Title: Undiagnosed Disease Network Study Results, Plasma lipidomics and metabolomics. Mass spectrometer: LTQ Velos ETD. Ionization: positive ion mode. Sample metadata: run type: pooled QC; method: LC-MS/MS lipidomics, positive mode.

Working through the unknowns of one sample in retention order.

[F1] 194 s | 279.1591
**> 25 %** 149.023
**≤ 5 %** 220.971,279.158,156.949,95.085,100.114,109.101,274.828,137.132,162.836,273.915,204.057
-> Likely formula C16H22O4 ([M+H]+, ion C16H23O4+).
Possible structures for C16H22O4 [M+H]+ (probability): Dibutyl phthalate, CCCCOC(=O)c1ccccc1C(=O)OCCCC (30%); Diisobutyl phthalate, CC(C)COC(=O)c1ccccc1C(=O)OCC(C)C (11%); MEHP, CCCCC(CC)COC(=O)c1ccccc1C(=O)O (8%); Octyl hydrogen phthalate, CCCCCCCCOC(=O)c1ccccc1C(=O)O (5%); none of these (46%)
Assigned peaks: 149.023 C8H5O3+ loss of C8H18O; 279.158 precursor

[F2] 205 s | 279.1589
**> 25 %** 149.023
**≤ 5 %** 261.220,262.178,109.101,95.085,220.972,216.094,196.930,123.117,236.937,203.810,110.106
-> Likely formula C16H22O4 ([M+H]+, ion C16H23O4+). Likely class: Benzene and substituted derivatives.
Possible structures for C16H22O4 [M+H]+ (probability): Dibutyl phthalate, CCCCOC(=O)c1ccccc1C(=O)OCCCC (30%); Diisobutyl phthalate, CC(C)COC(=O)c1ccccc1C(=O)OCC(C)C (11%); MEHP, CCCCC(CC)COC(=O)c1ccccc1C(=O)O (8%); Octyl hydrogen phthalate, CCCCCCCCOC(=O)c1ccccc1C(=O)O (5%); none of these (46%)
Assigned peaks: 109.101 C8H13+ loss of C8H10O4; 149.023 C8H5O3+ loss of C8H18O

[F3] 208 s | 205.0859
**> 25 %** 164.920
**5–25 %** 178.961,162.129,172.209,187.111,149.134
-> Tentative composition C12H13O3+. A better scan would help confirm this.

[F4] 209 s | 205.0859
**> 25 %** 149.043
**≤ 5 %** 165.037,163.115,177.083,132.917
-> Tentative composition C12H13O3+. A better scan would help confirm this. Some main peaks are unassigned, so the spectrum may be mixed.

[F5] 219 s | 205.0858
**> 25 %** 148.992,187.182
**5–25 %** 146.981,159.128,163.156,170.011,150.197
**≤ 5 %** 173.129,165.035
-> Tentative composition C12H13O3+. A better scan would help confirm this. Some main peaks are unassigned, so the spectrum may be mixed.

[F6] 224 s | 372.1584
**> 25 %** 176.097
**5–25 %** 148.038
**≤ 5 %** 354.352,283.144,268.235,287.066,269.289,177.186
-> Tentative composition C16H26N3O5S+. A better scan would help confirm this.

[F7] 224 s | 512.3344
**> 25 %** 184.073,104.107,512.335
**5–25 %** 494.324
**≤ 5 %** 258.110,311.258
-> A weak lead: LPC 16:0;O, C24H50NO8P, [M+H]+.
Assigned peaks: 104.107 C5H14NO+; 184.073 C5H15NO4P+; 494.324 C24H49NO7P+ loss of H2O; 512.335 precursor

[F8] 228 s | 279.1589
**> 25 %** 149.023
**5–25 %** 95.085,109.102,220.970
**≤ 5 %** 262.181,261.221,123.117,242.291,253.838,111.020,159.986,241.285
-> Tentatively Dibutyl phthalate, CCCCOC(=O)c1ccccc1C(=O)OCCCC or a related isomer (C16H22O4, [M+H]+). Likely class: Benzene and substituted derivatives.
Possible structures for C16H22O4 [M+H]+ (probability): Dibutyl phthalate, CCCCOC(=O)c1ccccc1C(=O)OCCCC (51%); Diisobutyl phthalate, CC(C)COC(=O)c1ccccc1C(=O)OCC(C)C (7%); MEHP, CCCCC(CC)COC(=O)c1ccccc1C(=O)O (5%); none of these (37%)
Assigned peaks: 95.085 C7H11+ loss of C9H12O4; 109.102 C8H13+ loss of C8H10O4; 149.023 C8H5O3+ loss of C8H18O

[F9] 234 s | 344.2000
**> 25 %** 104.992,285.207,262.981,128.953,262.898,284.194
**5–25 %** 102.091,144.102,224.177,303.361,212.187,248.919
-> Fragments with one fitting formula: 144.102 C7H14NO2+, 102.091 C5H12NO+. No formula scored well. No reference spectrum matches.

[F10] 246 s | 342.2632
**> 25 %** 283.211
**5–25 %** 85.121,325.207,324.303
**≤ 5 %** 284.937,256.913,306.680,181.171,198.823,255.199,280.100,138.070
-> Ion formula C19H36NO4+; adduct and structure open. A better scan would help confirm this. Some main peaks are unassigned, so the spectrum may be mixed.

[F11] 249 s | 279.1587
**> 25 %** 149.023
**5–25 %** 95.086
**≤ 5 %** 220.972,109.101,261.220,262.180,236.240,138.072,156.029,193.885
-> Likely formula C16H22O4 ([M+H]+, ion C16H23O4+).
Possible structures for C16H22O4 [M+H]+ (probability): Dibutyl phthalate, CCCCOC(=O)c1ccccc1C(=O)OCCCC (30%); Diisobutyl phthalate, CC(C)COC(=O)c1ccccc1C(=O)OCC(C)C (11%); MEHP, CCCCC(CC)COC(=O)c1ccccc1C(=O)O (8%); Octyl hydrogen phthalate, CCCCCCCCOC(=O)c1ccccc1C(=O)O (5%); none of these (46%)
Assigned peaks: 95.086 C7H11+ loss of C9H12O4; 109.101 C8H13+ loss of C8H10O4; 149.023 C8H5O3+ loss of C8H18O

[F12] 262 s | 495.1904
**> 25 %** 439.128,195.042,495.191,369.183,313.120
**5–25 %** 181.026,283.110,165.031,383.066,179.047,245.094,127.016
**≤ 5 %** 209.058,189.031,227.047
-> Neutral losses: C4H8 to 439.128. Ranked ion formulas (unconfirmed): C21H37O9P2+ 0.62. The first would be C21H36O9P2 as [M+H]+. Assuming C21H37O9P2+: peaks explained: 439.128 C17H29O9P2+, 383.066 C13H21O9P2+, 369.183 C19H30O5P+, 313.120 C15H22O5P+, 283.110 C14H20O4P+, 245.094 C11H18O4P+, 209.058 C7H14O5P+, 195.042 C6H12O5P+, 181.026 C5H10O5P+, 179.047 C6H12O4P+, 165.031 C5H10O4P+, 127.016 C2H8O4P+. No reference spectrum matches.

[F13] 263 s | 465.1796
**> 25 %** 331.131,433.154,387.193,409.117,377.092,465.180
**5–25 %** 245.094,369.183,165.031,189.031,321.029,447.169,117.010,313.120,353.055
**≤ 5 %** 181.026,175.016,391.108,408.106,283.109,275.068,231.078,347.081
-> Neutral losses: CH4O to 433.154, C4H8 to 409.117. Ranked ion formulas (unconfirmed): C20H35O8P2+ 0.55. The first would be C20H34O8P2 as [M+H]+. Assuming C20H35O8P2+: main product ions: 447.169 C20H33O7P2+, 433.154 C19H31O7P2+, 409.117 C16H27O8P2+, 377.092 C15H23O7P2+, 369.183 C19H30O5P+, 353.055 C12H19O8P2+, 321.029 C11H15O7P2+, 313.120 C15H22O5P+, 245.094 C11H18O4P+, 189.031 C7H10O4P+, 181.026 C5H10O5P+, 165.031 C5H10O4P+. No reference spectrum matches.

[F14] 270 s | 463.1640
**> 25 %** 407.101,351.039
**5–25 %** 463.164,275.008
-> Neutral losses: C4H8 to 407.101. Ranked ion formulas (unconfirmed): C20H33O8P2+ 0.36. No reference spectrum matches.

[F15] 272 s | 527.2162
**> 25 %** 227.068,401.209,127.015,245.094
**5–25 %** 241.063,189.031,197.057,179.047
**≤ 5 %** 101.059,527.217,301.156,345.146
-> Likely formula C22H40O10P2 ([M+H]+, ion C22H41O10P2+).
Possible structures for C22H40O10P2 [M+H]+ (probability): COP(=O)(OC)OCC(CO)(CO)COP(=O)(OC)Oc1ccc(C(C)(C)C)cc1C(C)(C)C (in silico) (14%); none of these (86%)
Assigned peaks: 101.059 C5H9O2+; 127.015 C2H8O4P+; 179.047 C6H12O4P+; 189.031 C7H10O4P+; 197.057 C6H14O5P+; 227.068 C7H16O6P+; 241.063 C11H14O4P+; 245.094 C11H18O4P+; 401.209 C20H34O6P+ loss of C2H7O4P; 527.217 precursor

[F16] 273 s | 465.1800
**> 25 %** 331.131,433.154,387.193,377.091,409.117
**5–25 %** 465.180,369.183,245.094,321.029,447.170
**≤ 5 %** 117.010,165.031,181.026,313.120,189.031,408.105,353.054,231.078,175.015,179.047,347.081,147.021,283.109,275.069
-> Neutral losses: CH4O to 433.154. Ranked ion formulas (unconfirmed): C20H35O8P2+ 0.33. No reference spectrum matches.

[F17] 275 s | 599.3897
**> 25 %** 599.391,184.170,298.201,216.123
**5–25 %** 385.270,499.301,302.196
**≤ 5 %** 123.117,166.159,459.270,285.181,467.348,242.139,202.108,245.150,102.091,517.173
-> Fragments with one fitting formula: 166.159 C11H20N+, 123.117 C9H15+. Ranked ion formulas (unconfirmed): C31H55N2O9+ 0.23. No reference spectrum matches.

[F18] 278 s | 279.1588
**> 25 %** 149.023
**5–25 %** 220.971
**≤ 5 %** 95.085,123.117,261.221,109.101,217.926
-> Tentatively Dibutyl phthalate, CCCCOC(=O)c1ccccc1C(=O)OCCCC or a related isomer (C16H22O4, [M+H]+). Likely class: Benzene and substituted derivatives.
Possible structures for C16H22O4 [M+H]+ (probability): Dibutyl phthalate, CCCCOC(=O)c1ccccc1C(=O)OCCCC (51%); Diisobutyl phthalate, CC(C)COC(=O)c1ccccc1C(=O)OCC(C)C (7%); MEHP, CCCCC(CC)COC(=O)c1ccccc1C(=O)O (5%); none of these (37%)
Assigned peaks: 95.085 C7H11+ loss of C9H12O4; 123.117 C9H15+ loss of C7H8O4; 149.023 C8H5O3+ loss of C8H18O

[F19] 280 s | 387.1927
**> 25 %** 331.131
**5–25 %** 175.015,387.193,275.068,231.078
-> Neutral losses: C4H8 to 331.131. Ranked ion formulas (unconfirmed): C19H32O6P+ 0.35. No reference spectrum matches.
